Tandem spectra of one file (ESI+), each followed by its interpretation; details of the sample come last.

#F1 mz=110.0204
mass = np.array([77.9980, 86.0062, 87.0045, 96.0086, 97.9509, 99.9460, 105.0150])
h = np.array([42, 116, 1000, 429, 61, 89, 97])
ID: Probably not a sample metabolite as such: magnesium adduct ion, MgC2H4N3O+. A better scan would help confirm this. (p = 0.90). Retention 11.2 min.

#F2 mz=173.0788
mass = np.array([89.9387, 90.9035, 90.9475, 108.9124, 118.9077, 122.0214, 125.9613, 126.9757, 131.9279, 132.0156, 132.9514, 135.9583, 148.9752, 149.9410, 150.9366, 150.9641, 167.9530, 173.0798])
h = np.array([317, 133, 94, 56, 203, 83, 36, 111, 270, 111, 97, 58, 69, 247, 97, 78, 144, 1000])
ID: Likely inorganic or metal-containing ion. A better scan would help confirm this. (p = 0.78). Retention 11.2 min.

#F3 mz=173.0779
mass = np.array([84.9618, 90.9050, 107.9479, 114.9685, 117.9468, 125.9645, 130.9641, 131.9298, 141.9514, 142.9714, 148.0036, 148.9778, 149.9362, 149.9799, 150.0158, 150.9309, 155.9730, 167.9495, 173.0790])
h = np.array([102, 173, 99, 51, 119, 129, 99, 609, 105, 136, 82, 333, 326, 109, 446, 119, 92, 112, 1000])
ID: Likely inorganic or metal-containing ion. A better scan would help confirm this. (p = 0.76). Retention 11.2 min.

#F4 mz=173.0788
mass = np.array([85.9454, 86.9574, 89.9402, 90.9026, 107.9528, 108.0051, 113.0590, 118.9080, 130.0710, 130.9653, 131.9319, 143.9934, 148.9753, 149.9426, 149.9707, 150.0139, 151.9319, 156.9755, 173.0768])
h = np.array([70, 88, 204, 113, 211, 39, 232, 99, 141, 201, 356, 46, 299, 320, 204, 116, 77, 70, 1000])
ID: Likely inorganic or metal-containing ion. A better scan would help confirm this. (p = 0.78). Retention 11.2 min.

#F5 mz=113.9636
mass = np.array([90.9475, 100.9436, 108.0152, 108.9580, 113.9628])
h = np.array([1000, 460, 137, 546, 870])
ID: Likely inorganic or metal-containing ion. (p = 0.80). Retention 11.4 min.

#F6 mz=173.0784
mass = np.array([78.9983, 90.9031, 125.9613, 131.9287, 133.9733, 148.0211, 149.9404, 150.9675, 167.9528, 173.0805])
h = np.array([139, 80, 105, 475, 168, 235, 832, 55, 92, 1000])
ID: Likely inorganic or metal-containing ion. A better scan would help confirm this. (p = 0.78). Retention 11.4 min.

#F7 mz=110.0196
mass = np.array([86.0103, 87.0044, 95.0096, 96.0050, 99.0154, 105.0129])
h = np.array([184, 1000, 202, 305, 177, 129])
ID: Probably not a sample metabolite as such: magnesium adduct ion, MgC2H7O2Na+. A better scan would help confirm this. (p = 0.80). Retention 11.4 min.

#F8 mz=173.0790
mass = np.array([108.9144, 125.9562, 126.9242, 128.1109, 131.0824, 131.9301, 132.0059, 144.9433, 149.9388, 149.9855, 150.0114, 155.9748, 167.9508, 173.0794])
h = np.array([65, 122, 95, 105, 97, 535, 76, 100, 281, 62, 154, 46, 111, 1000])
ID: Likely inorganic or metal-containing ion. A better scan would help confirm this. (p = 0.75). Retention 11.4 min.

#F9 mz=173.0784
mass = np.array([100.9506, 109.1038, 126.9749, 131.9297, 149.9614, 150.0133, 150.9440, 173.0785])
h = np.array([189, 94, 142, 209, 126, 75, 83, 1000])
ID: Likely inorganic or metal-containing ion. A better scan would help confirm this. (p = 0.78). Retention 11.5 min.

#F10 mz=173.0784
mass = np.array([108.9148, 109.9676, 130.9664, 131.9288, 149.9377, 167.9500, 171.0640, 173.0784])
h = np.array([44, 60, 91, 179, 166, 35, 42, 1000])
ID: Likely inorganic or metal-containing ion. (p = 0.80). Retention 11.5 min.

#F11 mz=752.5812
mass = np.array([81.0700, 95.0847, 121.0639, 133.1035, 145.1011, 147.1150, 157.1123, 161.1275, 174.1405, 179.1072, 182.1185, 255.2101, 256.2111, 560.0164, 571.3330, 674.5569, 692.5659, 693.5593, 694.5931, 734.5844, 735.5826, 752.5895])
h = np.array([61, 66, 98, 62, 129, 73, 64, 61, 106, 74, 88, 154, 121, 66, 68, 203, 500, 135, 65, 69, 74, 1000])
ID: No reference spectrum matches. No confident formula. Low-mass fragments fit 145.1011 C11H13+, 81.0700 C6H9+. Retention 11.7 min.

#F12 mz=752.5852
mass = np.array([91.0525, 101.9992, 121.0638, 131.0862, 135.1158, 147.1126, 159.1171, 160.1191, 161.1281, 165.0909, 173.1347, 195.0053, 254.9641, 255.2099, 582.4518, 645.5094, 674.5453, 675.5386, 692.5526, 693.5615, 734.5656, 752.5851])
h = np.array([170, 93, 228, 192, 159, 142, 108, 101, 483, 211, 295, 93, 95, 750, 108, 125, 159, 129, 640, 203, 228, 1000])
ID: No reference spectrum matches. No confident formula. Low-mass fragments fit 161.1281 C7H17N2O2+, 159.1171 C12H15+, 147.1126 C6H15N2O2+. Retention 11.7 min.

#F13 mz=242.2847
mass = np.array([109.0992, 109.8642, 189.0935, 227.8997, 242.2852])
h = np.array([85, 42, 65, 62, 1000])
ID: Tentative composition C16H36N+. Retention 11.7 min.

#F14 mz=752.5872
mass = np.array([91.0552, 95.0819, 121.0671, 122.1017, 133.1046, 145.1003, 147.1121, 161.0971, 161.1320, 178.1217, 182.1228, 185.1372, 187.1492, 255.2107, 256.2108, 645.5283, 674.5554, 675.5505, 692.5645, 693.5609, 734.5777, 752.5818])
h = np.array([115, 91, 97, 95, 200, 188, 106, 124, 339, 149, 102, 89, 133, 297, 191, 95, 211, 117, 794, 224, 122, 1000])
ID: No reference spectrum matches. No confident formula. Mass differences fit H2O to 734.5777, C2H4O2 to 692.5645. Low-mass fragments fit 161.1320 C12H17+. Retention 11.8 min.

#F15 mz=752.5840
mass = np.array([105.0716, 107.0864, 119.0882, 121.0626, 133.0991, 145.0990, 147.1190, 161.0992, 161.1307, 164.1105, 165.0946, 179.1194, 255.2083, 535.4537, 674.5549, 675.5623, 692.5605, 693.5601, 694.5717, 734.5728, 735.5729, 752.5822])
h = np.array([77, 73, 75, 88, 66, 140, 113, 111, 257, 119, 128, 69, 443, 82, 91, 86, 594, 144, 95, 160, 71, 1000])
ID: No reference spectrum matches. No confident formula. Mass differences fit H2O to 734.5728. Retention 11.8 min.

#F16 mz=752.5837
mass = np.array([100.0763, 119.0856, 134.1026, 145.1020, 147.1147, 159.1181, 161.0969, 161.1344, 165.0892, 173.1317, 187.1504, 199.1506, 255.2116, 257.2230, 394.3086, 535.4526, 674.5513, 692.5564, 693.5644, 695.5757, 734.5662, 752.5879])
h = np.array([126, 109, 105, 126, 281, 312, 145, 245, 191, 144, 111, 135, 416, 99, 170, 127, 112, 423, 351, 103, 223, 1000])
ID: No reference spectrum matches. No confident formula. Low-mass fragments fit 119.0856 C9H11+. Retention 11.8 min.

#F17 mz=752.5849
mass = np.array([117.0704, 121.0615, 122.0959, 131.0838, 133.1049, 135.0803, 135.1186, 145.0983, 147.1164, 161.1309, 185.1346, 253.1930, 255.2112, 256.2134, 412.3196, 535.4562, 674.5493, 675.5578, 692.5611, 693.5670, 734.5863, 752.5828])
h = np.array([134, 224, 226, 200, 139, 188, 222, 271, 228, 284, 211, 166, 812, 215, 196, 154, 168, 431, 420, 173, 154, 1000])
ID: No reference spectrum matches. No confident formula. Low-mass fragments fit 147.1164 C11H15+, 135.0803 C9H11O+, 117.0704 C9H9+. Retention 11.8 min.

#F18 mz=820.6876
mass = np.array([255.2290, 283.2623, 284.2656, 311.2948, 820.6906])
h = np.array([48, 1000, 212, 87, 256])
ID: Tentative composition C46H94NO10+. (p = 0.70). Retention 11.8 min.
Peak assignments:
- 283.2623 = C18H35O2+
- 311.2948 = C20H39O2+
- 820.6906 = precursor
Possible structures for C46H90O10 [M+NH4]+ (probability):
- 0.41 CCCCCCCCCCCCCCCC(=O)OCCOCCOCCOCCOCCOCCOCCOC(=O)CCCCCCCCCCCCCCC
- 0.59 none of these

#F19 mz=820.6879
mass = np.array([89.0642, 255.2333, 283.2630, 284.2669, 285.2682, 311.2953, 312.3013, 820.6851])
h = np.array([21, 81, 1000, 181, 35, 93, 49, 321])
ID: Tentative composition C46H94NO10+. (p = 0.70). Retention 11.9 min.
Peak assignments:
- 283.2630 = C18H35O2+
- 311.2953 = C20H39O2+
- 820.6851 = precursor
Possible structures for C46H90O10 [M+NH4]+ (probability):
- 0.41 CCCCCCCCCCCCCCCC(=O)OCCOCCOCCOCCOCCOCCOCCOC(=O)CCCCCCCCCCCCCCC
- 0.59 none of these

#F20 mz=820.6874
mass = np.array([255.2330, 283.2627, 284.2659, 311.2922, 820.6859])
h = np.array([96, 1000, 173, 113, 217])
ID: Tentative composition C46H94NO10+. (p = 0.70). Retention 11.9 min.
Peak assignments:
- 283.2627 = C18H35O2+
- 820.6859 = precursor
Possible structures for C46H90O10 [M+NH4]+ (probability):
- 0.41 CCCCCCCCCCCCCCCC(=O)OCCOCCOCCOCCOCCOCCOCCOC(=O)CCCCCCCCCCCCCCC
- 0.59 none of these

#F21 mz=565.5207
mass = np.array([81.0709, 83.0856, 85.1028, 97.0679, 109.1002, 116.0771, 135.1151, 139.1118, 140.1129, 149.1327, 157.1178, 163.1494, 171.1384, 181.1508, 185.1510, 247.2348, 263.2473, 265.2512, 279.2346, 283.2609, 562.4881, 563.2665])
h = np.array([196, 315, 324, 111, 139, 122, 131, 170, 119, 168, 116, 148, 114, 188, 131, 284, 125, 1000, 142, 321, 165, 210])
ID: Composition C36H69O4+; not identified further. A better scan would help confirm this. Some main peaks are unassigned, so the spectrum may be mixed. Retention 12.0 min.

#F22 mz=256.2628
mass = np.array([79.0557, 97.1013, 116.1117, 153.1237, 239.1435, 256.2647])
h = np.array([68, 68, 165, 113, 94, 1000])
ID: Tentative composition C16H34NO+. A better scan would help confirm this. Retention 12.1 min.

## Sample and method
Species: Homo sapiens
Mass spectrometer: maXis
Extract: 90% ethanol
Material: feces (swab extract)
Project: AMG 500 09202016
Accession: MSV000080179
